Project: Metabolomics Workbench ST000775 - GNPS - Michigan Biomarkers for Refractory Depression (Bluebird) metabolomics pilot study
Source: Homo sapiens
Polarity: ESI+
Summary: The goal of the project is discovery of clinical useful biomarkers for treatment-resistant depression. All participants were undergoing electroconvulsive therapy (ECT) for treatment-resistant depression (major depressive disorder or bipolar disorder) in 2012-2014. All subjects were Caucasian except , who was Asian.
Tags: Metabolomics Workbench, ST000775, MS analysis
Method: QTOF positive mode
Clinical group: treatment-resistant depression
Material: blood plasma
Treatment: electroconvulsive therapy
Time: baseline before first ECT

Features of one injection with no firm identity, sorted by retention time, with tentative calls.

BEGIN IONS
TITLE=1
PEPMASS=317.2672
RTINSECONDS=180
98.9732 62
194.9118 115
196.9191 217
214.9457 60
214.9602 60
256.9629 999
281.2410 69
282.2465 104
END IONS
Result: C18H37O4+; most likely C18H36O4 as [M+H]+. No structure assigned. Much of the strong signal is not assigned to this ion.

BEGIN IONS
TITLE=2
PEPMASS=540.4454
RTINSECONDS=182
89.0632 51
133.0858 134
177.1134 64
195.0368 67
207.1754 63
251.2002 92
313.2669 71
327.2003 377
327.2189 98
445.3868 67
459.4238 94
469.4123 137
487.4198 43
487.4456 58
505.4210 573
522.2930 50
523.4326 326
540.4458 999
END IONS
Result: Best ion formula, uncertain: C28H62NO8+.

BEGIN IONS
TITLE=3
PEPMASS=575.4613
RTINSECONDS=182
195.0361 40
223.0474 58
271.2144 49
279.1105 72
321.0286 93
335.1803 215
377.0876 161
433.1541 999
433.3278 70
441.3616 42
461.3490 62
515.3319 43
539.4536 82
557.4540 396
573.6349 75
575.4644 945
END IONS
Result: Best ion formula, uncertain: C36H63O5+. This scan alone may not settle the call.

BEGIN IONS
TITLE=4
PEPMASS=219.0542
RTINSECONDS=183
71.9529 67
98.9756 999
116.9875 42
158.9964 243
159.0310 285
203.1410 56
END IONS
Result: Likely metal adduct ion. Estimated probability 0.60.

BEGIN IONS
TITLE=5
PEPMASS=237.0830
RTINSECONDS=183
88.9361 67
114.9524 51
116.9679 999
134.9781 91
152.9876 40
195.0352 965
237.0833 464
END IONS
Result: Probably not a sample metabolite as such: calcium adduct ion, CaC8H21O3S+. Estimated probability 0.93.

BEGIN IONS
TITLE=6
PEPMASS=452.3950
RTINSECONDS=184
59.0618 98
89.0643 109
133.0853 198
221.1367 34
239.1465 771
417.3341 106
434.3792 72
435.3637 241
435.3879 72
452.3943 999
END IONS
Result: The ion is C24H54NO6+. This scan alone may not settle the call.

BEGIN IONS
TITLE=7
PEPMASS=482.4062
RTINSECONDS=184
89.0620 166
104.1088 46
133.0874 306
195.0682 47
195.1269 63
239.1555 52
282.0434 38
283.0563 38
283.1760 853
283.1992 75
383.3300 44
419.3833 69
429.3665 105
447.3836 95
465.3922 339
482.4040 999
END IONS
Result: The ion is C25H56NO7+. This scan alone may not settle the call.

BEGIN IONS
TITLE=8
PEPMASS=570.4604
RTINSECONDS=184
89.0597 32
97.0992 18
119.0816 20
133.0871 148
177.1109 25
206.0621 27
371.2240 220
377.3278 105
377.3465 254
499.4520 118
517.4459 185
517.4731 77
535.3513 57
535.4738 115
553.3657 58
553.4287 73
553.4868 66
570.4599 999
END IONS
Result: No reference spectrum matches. No confident formula. Low-mass fragments fit 133.0871 C6H13O3+, 89.0597 C4H9O2+. Commonly read as 133.0871 (polyethylene glycol unit), though other structures fit.

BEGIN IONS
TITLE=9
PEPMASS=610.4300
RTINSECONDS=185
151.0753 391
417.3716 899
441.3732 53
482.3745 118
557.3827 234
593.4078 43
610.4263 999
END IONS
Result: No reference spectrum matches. Formula candidates: C34H60NO8+ (score 0.64, explains 87%). Assuming C34H60NO8+: assigned ions: 593.4078 C34H57O8+, 557.3827 C34H53O6+, 441.3732 C30H49O2+, 417.3716 C28H49O2+, 151.0753 C9H11O2+.

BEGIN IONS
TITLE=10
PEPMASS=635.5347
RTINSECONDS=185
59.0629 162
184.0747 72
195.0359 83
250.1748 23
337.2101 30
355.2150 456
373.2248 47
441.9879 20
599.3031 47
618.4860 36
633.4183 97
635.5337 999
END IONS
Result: Best ion formula, uncertain: C38H71N2O5+. Another ion of the same compound would help confirm this.

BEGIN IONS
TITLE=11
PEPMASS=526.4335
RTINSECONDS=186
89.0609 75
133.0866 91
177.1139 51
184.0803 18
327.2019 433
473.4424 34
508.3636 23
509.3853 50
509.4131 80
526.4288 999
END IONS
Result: C27H60NO8+; most likely C27H56O8 as [M+NH4]+. No structure assigned. Class: Organooxygen compounds. This scan alone may not settle the call. Estimated probability 0.79.
Annotated peaks: m/z 526.4288 C27H60NO8+ precursor | m/z 327.2019 C14H31O8+

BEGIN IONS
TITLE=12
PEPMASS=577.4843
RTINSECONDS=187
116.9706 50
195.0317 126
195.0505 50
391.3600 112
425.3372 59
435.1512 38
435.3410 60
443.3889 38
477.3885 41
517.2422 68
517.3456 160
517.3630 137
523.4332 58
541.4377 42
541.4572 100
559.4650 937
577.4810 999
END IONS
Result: Best ion formula, uncertain: C36H65O5+. This scan alone may not settle the call.

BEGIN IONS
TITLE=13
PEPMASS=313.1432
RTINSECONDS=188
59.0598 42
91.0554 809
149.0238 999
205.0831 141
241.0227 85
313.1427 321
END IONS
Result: Likely Benzyl butyl phthalate, CCCCOC(=O)c1ccccc1C(=O)OCc1ccccc1 or a close isomer (C19H20O4, [M+H]+). Class: Benzene and substituted derivatives. Estimated probability 0.81.
Ranked candidates for C19H20O4 [M+H]+: Benzyl butyl phthalate, CCCCOC(=O)c1ccccc1C(=O)OCc1ccccc1 0.45 | something else 0.55
Annotated peaks: m/z 313.1427 C19H21O4+ precursor | m/z 149.0238 C8H5O3+ | m/z 91.0554 C7H7+

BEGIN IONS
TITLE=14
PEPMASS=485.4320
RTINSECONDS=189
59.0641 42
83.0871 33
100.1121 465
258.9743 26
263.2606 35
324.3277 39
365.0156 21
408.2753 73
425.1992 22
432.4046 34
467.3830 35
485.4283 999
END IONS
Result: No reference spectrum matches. Formula candidates: C28H57N2O4+ (score 0.17, explains 45%). Low-mass fragments fit 100.1121 C6H14N+.

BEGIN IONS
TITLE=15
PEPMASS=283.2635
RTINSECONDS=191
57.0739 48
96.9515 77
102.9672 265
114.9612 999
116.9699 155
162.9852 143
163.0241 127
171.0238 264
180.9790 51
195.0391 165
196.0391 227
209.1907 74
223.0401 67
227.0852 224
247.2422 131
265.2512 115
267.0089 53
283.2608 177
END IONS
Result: The ion is C18H35O2+. Much of the strong signal is not assigned to this ion.

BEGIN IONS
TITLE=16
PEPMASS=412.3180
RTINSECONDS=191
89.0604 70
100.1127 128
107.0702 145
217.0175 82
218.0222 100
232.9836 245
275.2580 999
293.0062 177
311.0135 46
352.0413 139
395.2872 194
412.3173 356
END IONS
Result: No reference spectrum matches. No confident formula. Low-mass fragments fit 107.0702 C4H11O3+, 100.1127 C6H14N+, 89.0604 C4H9O2+.

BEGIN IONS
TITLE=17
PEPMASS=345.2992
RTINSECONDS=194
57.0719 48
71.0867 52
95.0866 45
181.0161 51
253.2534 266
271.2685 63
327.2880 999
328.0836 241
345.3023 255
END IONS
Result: Tentatively the lipid MG 17:0 (C20H40O4, [M+H]+). This scan alone may not settle the call. Estimated probability 0.58.
Annotated peaks: m/z 345.3023 C20H41O4+ precursor | m/z 327.2880 C20H39O3+ loss of H2O | m/z 253.2534 C17H33O+ loss of C3H8O3 | m/z 95.0866 C7H11+

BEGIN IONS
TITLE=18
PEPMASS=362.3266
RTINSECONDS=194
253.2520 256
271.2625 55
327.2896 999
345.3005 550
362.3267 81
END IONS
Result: Likely the lipid MG 17:0 (C20H40O4, [M+NH4]+). Estimated probability 0.83.
Annotated peaks: m/z 362.3267 C20H44NO4+ precursor | m/z 345.3005 C20H41O4+ loss of NH3 | m/z 327.2896 C20H39O3+ loss of H2O + NH3 | m/z 271.2625 C17H35O2+ loss of C3H9NO2 | m/z 253.2520 C17H33O+

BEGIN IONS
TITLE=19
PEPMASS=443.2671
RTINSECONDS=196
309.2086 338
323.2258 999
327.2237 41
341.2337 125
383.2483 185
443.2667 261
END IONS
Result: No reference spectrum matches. Formula candidates: C21H39N4O4S+ (score 0.08, explains 92%). Losses from the precursor: C2H4O2 to 383.2483.

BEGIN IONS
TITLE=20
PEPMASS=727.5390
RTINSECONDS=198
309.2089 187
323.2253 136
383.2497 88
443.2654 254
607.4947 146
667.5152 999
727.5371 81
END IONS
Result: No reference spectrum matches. Formula candidates: C40H76N2O7P+ (score 0.09, explains 100%).

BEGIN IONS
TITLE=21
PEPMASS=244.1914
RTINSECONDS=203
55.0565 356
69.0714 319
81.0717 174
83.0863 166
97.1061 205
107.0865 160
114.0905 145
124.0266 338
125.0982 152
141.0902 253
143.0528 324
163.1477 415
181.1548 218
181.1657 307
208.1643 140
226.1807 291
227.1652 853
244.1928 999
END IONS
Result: Best ion formula, uncertain: C13H26NO3+.

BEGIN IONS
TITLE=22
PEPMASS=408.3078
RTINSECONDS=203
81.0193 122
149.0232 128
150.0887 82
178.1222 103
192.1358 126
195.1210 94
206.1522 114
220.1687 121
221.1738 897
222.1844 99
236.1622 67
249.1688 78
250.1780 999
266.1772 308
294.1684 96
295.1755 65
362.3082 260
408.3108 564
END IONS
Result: Best ion formula, uncertain: C22H43NNaO4+. Another ion of the same compound would help confirm this. Estimated probability 0.74.
Annotated peaks: m/z 408.3108 C22H43NNaO4+ precursor | m/z 294.1684 C14H25NNaO4+ | m/z 250.1780 C13H25NNaO2+ | m/z 236.1622 C12H23NNaO2+ | m/z 221.1738 C11H25O4+ | m/z 206.1522 C11H21NNaO+ | m/z 192.1358 C10H19NNaO+ | m/z 178.1222 C11H16NO+ | m/z 150.0887 C7H13NNaO+ | m/z 81.0193 CH5O4+

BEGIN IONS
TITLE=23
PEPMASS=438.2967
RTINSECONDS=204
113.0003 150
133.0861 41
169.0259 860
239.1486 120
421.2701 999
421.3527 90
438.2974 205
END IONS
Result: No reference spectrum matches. Formula candidates: C21H45NO6P+ (score 0.81, explains 74%). Assuming C21H45NO6P+: main product ions: 421.2701 C21H42O6P+, 169.0259 C4H10O5P+, 113.0003 CH6O4P+. Losses from the precursor: NH3 to 421.2701.

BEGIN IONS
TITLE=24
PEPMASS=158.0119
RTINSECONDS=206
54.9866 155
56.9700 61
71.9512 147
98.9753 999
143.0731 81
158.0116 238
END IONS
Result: Likely inorganic or metal-containing ion. Estimated probability 0.80.

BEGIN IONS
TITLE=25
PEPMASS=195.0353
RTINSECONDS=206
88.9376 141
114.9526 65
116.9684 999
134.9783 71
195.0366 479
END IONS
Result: Likely inorganic or metal-containing ion. Estimated probability 0.80.
